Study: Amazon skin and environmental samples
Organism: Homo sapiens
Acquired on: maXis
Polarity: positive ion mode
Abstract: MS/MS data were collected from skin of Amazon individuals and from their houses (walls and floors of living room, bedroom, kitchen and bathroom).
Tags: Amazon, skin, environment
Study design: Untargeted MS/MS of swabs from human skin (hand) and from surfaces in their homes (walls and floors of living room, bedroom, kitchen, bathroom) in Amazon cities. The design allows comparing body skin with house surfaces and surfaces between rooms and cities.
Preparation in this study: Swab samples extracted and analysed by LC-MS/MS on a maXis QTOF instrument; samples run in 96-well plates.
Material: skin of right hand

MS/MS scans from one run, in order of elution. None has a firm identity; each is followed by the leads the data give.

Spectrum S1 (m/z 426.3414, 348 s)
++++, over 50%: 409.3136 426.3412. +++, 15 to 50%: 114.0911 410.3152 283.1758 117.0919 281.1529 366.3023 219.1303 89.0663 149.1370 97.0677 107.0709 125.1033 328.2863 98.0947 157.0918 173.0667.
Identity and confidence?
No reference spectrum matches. Formula: undetermined. Precursor loses NH3 to 409.3136. Fragments with one fitting formula: 117.0919 C6H13O2+, 107.0709 C4H11O3+.

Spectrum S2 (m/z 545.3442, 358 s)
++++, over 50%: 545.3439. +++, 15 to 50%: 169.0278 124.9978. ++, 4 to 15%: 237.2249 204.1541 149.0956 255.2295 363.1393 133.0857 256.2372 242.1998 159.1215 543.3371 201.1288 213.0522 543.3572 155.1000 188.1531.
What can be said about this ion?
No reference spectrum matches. Formula: undetermined.

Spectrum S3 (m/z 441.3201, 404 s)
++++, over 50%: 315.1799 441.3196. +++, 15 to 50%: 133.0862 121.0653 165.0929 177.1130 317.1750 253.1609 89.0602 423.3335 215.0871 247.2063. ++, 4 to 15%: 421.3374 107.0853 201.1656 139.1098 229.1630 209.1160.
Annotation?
Ion C25H45O6+, likely [M+H]+ of C25H44O6; structure open. A better scan would help confirm this.
Possible structures for C25H44O6 [M+H]+ (probability): CCCCCCC(C)(C)c1ccc(OCCOCCOCCOCCOCCO)cc1 (0.17) | CCCCCCCCCc1ccc(OCCOCCOCCOCCOCCO)cc1 (0.16) | none of these (0.67)
Peak assignments: 107.0853 C8H11+ | 121.0653 C8H9O+ | 209.1160 C12H17O3+ | 247.2063 C17H27O+ | 315.1799 C16H27O6+ | 441.3196 C25H45O6+ (precursor)
